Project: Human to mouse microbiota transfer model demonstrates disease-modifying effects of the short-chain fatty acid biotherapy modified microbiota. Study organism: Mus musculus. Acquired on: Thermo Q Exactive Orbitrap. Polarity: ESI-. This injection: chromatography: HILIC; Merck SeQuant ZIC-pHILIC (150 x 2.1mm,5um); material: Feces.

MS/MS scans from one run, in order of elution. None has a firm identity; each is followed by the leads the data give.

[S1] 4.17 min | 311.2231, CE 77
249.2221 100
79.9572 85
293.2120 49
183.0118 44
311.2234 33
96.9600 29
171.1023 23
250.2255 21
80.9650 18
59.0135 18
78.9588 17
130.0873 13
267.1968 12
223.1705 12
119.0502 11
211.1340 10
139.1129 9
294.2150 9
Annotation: Ion C18H31O4-, likely [M-H]- of C18H32O4; structure open.

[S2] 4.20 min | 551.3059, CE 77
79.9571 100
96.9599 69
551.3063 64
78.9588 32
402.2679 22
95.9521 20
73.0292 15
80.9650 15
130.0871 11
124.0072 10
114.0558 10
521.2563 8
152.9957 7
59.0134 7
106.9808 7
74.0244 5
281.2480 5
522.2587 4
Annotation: By mass alone: 130.0871 C6H12NO2-, 114.0558 C5H8NO2-, 74.0244 C2H4NO2-, 73.0292 C3H5O2-, 59.0134 C2H3O2-.

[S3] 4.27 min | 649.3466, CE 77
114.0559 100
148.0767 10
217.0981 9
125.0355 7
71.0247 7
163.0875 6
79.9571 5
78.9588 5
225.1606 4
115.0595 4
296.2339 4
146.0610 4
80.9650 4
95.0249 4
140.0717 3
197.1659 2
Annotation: By mass alone: 125.0355 C5H5N2O2-, 114.0559 C5H8NO2-, 71.0247 C2H3N2O-.

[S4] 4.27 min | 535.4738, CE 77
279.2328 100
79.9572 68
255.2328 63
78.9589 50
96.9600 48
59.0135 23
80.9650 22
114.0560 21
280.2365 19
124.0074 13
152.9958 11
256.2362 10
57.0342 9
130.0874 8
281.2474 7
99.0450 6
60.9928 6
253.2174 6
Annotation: Tentative composition C34H63O4-. Much of the strong signal is not assigned to this ion.

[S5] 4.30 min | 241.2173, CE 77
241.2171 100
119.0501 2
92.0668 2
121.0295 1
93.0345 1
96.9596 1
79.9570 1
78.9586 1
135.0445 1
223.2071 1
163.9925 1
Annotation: Tentative composition C15H29O2-.

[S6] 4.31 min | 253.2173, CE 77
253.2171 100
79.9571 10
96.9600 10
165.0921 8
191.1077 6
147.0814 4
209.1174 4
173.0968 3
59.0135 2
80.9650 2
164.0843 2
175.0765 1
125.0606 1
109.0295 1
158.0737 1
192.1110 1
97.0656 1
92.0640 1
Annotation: Ion C16H29O2-, likely [M-H]- of C16H30O2; structure open.

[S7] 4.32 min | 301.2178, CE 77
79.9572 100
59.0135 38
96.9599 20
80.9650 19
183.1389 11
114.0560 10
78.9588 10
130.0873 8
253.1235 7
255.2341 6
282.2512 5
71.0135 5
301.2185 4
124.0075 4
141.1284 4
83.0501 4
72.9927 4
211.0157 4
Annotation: Tentative composition C20H29O2-. Much of the strong signal is not assigned to this ion.

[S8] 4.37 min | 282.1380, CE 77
79.9571 100
96.9599 84 HO4S-
282.1384 82 precursor
95.9522 69
259.1366 7
92.0654 7
80.9649 6 HO3S-
133.1569 3
53.0683 2
Annotation: Tentative composition C11H24NO5S-. (p = 0.61) The spectrum may be mixed.

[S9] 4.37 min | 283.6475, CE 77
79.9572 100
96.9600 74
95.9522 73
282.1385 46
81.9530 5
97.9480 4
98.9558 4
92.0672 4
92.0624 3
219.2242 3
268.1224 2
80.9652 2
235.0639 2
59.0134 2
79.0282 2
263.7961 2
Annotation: Reads as inorganic or metal-containing ion. (p = 0.65) The spectrum may be mixed.

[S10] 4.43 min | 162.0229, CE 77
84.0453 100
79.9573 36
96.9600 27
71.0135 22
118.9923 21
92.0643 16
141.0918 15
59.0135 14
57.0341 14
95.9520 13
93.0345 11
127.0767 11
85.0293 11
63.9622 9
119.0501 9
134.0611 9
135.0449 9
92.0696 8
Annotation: Formula candidates: C5H8NO3S- (score 0.56, explains 47%). The first would be C5H9NO3S as [M-H]-. Under C5H8NO3S-: assigned ions: 85.0293 C4H5O2-, 84.0453 C4H6NO-, 71.0135 C3H3O2-, 59.0135 C2H3O2-, 57.0341 C3H5O-. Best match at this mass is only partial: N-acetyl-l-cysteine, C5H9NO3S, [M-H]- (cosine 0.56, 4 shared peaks).

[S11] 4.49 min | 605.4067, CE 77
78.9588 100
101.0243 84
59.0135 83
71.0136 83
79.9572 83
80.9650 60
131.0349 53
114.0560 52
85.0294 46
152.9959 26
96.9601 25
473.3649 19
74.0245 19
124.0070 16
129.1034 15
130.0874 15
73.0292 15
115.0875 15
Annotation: Neutral losses: C5H8O4 to 473.3649. By mass alone: 131.0349 C5H7O4-, 130.0874 C6H12NO2-, 129.1034 C6H13N2O-, 115.0875 C5H11N2O-, 114.0560 C5H8NO2-, 101.0243 C4H5O3-, 85.0294 C4H5O2-, 74.0245 C2H4NO2-, 73.0292 C3H5O2-, 71.0136 C3H3O2-, 59.0135 C2H3O2-. Often a marker: 74.0245 (glycinate); isomers are possible.

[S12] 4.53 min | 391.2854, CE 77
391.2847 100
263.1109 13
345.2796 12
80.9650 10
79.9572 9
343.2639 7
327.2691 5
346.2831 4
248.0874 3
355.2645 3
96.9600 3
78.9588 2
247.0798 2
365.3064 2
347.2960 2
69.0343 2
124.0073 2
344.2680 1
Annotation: Composition C24H39O4-; not identified further.

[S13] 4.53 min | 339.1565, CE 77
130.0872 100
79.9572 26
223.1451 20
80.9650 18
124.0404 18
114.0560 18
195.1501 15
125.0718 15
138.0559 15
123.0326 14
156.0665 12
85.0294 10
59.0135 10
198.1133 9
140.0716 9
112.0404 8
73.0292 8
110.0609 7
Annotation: By mass alone: 156.0665 C7H10NO3-, 140.0716 C7H10NO2-, 138.0559 C7H8NO2-, 130.0872 C6H12NO2-, 125.0718 C6H9N2O-, 124.0404 C6H6NO2-, 114.0560 C5H8NO2-, 112.0404 C5H6NO2-, 110.0609 C6H8NO-, 85.0294 C4H5O2-, 73.0292 C3H5O2-, 59.0135 C2H3O2-. Formula candidates: C16H23N2O6- (score 0.20, explains 84%).

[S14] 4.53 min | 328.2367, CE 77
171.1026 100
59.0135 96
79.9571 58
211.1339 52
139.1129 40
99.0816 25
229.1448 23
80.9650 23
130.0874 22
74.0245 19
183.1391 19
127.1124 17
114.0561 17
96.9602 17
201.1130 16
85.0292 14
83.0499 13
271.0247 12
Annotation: By mass alone: 139.1129 C9H15O-, 127.1124 C8H15O-, 114.0561 C5H8NO2-, 99.0816 C6H11O-, 85.0292 C4H5O2-, 83.0499 C5H7O-, 74.0245 C2H4NO2-, 59.0135 C2H3O2-. Often a marker: 74.0245 (glycinate); isomers are possible.

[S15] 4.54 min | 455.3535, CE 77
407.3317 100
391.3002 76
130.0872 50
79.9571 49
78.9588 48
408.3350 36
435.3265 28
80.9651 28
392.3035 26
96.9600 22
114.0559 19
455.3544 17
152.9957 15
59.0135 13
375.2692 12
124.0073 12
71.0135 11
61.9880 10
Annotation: Composition C30H47O3-; not identified further. Much of the strong signal is not assigned to this ion.
